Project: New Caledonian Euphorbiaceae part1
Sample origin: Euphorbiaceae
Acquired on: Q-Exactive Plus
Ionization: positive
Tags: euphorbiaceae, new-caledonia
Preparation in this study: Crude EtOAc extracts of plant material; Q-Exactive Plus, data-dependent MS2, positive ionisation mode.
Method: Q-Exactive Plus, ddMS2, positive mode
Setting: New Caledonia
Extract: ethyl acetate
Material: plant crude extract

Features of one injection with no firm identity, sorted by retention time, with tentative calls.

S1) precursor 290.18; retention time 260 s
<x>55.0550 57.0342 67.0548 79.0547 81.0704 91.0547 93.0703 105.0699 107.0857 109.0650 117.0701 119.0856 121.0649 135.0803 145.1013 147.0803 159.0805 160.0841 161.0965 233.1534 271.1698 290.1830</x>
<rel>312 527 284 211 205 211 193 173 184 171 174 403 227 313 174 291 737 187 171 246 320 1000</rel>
Low-mass fragments fit 81.0704 C6H9+, 79.0547 C6H7+, 67.0548 C5H7+.

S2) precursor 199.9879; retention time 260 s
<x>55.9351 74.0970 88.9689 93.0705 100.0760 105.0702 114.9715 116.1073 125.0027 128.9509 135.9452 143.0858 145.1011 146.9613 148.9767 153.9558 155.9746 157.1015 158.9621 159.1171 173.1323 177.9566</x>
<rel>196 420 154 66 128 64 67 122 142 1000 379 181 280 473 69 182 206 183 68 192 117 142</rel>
Probably not a sample metabolite as such: iron adduct ion, FeC5H8N2O3+.

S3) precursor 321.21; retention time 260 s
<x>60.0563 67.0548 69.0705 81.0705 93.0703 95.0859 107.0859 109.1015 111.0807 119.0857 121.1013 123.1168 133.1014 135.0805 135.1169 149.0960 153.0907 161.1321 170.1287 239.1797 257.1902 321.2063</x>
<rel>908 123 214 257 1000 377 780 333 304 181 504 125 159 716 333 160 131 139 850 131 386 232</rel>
Low-mass fragments fit 161.1321 C12H17+, 123.1168 C9H15+, 119.0857 C9H11+, 111.0807 C7H11O+, 109.1015 C8H13+, 107.0859 C8H11+, 95.0859 C7H11+, 93.0703 C7H9+, 81.0705 C6H9+, 69.0705 C5H9+, 67.0548 C5H7+.

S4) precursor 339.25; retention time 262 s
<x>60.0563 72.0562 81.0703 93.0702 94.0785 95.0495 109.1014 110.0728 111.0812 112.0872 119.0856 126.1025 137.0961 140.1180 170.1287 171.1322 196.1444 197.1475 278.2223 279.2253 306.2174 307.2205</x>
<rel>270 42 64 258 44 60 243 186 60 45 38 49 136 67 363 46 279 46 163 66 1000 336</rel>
Low-mass fragments fit 170.1287 C8H16N3O+, 140.1180 C7H14N3+, 137.0961 C9H13O+, 109.1014 C8H13+, 95.0495 C6H7O+, 93.0702 C7H9+, 81.0703 C6H9+.

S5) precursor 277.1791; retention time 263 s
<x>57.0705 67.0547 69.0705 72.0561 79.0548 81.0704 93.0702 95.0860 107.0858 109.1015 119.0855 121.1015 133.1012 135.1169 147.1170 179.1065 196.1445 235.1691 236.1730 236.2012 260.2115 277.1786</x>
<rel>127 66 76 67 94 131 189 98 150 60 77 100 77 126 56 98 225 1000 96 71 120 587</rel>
Low-mass fragments fit 147.1170 C11H15+, 119.0855 C9H11+, 109.1015 C8H13+, 107.0858 C8H11+, 95.0860 C7H11+, 93.0702 C7H9+, 81.0704 C6H9+, 79.0548 C6H7+, 72.0561 C2H6N3+, 69.0705 C5H9+, 67.0547 C5H7+, 57.0705 C4H9+.

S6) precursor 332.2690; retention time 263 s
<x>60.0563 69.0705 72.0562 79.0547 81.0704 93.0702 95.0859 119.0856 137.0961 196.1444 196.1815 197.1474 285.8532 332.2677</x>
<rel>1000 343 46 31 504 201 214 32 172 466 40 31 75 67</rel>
Low-mass fragments fit 137.0961 C9H13O+, 95.0859 C7H11+, 93.0702 C7H9+, 81.0704 C6H9+, 69.0705 C5H9+.

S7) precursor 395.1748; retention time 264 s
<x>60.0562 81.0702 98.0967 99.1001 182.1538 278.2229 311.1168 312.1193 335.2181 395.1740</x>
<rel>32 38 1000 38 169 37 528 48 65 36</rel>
Low-mass fragments fit 98.0967 C6H12N+.

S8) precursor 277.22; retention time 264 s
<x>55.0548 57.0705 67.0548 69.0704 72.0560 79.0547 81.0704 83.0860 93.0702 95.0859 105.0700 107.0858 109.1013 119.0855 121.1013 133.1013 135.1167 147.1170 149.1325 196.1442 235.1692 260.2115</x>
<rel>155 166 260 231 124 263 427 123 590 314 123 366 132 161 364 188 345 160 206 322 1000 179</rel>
Low-mass fragments fit 72.0560 C2H6N3+, 69.0704 C5H9+, 67.0548 C5H7+, 57.0705 C4H9+, 55.0548 C4H7+.

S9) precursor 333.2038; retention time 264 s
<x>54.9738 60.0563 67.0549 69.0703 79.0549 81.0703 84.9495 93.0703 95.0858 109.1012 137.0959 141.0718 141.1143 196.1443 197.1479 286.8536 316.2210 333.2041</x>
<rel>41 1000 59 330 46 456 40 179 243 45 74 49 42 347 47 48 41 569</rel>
Low-mass fragments fit 137.0959 C9H13O+, 95.0858 C7H11+, 93.0703 C7H9+, 81.0703 C6H9+, 69.0703 C5H9+, 67.0549 C5H7+.

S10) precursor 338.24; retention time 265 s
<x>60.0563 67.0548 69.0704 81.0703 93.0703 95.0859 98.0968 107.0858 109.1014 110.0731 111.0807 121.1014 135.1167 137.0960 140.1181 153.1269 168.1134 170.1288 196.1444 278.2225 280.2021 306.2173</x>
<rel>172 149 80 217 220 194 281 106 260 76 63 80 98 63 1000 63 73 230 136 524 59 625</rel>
Low-mass fragments fit 170.1288 C8H16N3O+, 140.1181 C7H14N3+, 137.0960 C9H13O+, 111.0807 C7H11O+, 109.1014 C8H13+, 107.0858 C8H11+, 98.0968 C6H12N+, 95.0859 C7H11+, 93.0703 C7H9+, 81.0703 C6H9+, 69.0704 C5H9+, 67.0548 C5H7+.

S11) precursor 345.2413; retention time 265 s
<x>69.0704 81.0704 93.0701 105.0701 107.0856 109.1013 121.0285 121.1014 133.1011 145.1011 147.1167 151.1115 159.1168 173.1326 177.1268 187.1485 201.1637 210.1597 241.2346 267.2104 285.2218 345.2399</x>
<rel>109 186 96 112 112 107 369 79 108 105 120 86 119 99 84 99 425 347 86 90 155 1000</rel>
Low-mass fragments fit 173.1326 C13H17+, 159.1168 C12H15+, 151.1115 C10H15O+, 147.1167 C11H15+, 145.1011 C11H13+, 109.1013 C8H13+, 107.0856 C8H11+, 105.0701 C8H9+, 93.0701 C7H9+, 81.0704 C6H9+, 69.0704 C5H9+.

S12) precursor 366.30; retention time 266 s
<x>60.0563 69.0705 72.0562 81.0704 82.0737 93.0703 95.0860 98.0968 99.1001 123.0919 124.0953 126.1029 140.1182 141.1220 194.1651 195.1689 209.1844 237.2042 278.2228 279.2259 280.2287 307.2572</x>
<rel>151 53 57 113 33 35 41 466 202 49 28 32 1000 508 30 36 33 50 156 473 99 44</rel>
Low-mass fragments fit 140.1182 C7H14N3+, 98.0968 C6H12N+, 81.0704 C6H9+, 69.0705 C5H9+.

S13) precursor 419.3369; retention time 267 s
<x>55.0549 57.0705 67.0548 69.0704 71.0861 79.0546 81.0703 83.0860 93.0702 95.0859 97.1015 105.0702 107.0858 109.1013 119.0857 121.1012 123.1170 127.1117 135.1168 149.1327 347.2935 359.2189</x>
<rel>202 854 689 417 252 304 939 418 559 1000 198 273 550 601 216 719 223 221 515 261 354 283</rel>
Low-mass fragments fit 149.1327 C11H17+, 127.1117 C8H15O+, 123.1170 C9H15+, 119.0857 C9H11+, 109.1013 C8H13+, 107.0858 C8H11+, 105.0702 C8H9+, 97.1015 C7H13+, 95.0859 C7H11+, 93.0702 C7H9+, 83.0860 C6H11+, 81.0703 C6H9+, 79.0546 C6H7+, 71.0861 C5H11+, 69.0704 C5H9+, 67.0548 C5H7+.

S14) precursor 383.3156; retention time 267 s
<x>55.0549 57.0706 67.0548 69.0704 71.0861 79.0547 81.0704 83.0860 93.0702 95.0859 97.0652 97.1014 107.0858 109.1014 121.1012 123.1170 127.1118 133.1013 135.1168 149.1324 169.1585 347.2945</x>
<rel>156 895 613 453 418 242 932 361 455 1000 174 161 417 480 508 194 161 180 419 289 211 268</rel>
Low-mass fragments fit 169.1585 C11H21O+, 149.1324 C11H17+, 127.1118 C8H15O+, 123.1170 C9H15+, 109.1014 C8H13+, 107.0858 C8H11+, 97.1014 C7H13+, 97.0652 C6H9O+, 95.0859 C7H11+, 93.0702 C7H9+, 83.0860 C6H11+, 81.0704 C6H9+, 79.0547 C6H7+, 71.0861 C5H11+, 69.0704 C5H9+, 67.0548 C5H7+.

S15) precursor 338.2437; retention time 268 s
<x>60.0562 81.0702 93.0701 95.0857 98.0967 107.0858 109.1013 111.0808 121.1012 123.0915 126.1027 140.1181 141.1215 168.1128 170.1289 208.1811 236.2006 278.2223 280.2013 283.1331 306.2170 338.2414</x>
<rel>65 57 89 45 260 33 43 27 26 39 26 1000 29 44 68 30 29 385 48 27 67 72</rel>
Low-mass fragments fit 170.1289 C8H16N3O+, 140.1181 C7H14N3+, 98.0967 C6H12N+, 93.0701 C7H9+, 81.0702 C6H9+.

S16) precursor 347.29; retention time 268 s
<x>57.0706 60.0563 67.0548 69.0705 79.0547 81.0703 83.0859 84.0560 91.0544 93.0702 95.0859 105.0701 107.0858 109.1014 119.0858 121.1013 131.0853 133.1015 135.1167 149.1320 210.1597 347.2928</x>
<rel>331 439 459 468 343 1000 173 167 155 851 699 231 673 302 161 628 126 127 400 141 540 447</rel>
Tentative composition C21H36N3O+. What was isolated is the M+1 isotope of that ion.

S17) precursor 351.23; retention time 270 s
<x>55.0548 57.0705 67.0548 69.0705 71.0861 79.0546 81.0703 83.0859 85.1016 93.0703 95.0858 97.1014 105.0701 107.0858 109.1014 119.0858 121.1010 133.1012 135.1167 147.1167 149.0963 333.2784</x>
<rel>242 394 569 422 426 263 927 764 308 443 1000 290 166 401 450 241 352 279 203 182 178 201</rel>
Low-mass fragments fit 149.0963 C10H13O+, 147.1167 C11H15+, 119.0858 C9H11+, 109.1014 C8H13+, 107.0858 C8H11+, 105.0701 C8H9+, 97.1014 C7H13+, 95.0858 C7H11+, 93.0703 C7H9+, 85.1016 C6H13+, 83.0859 C6H11+, 81.0703 C6H9+, 79.0546 C6H7+, 71.0861 C5H11+, 69.0705 C5H9+, 67.0548 C5H7+, 55.0548 C4H7+.

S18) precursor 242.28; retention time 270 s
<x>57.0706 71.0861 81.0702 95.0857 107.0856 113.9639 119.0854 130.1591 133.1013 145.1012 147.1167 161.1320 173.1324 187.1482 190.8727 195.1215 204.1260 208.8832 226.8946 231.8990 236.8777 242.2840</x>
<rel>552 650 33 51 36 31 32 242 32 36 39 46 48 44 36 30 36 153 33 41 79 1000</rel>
Unknown.

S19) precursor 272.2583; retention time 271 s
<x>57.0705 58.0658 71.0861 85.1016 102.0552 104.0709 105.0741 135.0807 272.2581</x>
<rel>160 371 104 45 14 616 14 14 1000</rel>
Low-mass fragments fit 104.0709 C4H10NO2+, 85.1016 C6H13+, 71.0861 C5H11+.

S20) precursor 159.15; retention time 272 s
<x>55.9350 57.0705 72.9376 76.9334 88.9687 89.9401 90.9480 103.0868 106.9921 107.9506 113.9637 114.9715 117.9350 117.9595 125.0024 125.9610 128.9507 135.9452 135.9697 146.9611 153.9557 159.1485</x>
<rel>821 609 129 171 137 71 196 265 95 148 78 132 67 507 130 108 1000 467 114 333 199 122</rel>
Low-mass fragments fit 103.0868 C4H11N2O+, 57.0705 C4H9+.

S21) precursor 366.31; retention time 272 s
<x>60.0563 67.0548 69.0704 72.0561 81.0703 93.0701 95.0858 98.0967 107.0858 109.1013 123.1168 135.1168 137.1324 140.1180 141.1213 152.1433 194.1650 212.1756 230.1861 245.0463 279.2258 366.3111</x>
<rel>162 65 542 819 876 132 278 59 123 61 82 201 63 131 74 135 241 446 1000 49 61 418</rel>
Low-mass fragments fit 152.1433 C10H18N+, 140.1180 C7H14N3+, 137.1324 C10H17+, 123.1168 C9H15+, 109.1013 C8H13+, 107.0858 C8H11+, 98.0967 C6H12N+, 95.0858 C7H11+, 93.0701 C7H9+, 81.0703 C6H9+, 72.0561 C2H6N3+, 69.0704 C5H9+, 67.0548 C5H7+.

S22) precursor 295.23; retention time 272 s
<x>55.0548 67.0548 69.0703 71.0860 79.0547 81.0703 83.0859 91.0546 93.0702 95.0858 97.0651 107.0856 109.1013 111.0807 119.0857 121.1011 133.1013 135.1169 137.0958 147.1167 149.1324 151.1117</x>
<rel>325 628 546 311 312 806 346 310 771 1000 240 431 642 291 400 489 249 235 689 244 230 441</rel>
Low-mass fragments fit 95.0858 C7H11+, 93.0702 C7H9+, 91.0546 C7H7+, 83.0859 C6H11+, 81.0703 C6H9+, 79.0547 C6H7+, 71.0860 C5H11+, 69.0703 C5H9+, 67.0548 C5H7+, 55.0548 C4H7+. Often a marker: 91.0546 (benzyl or tropylium); isomers are possible.
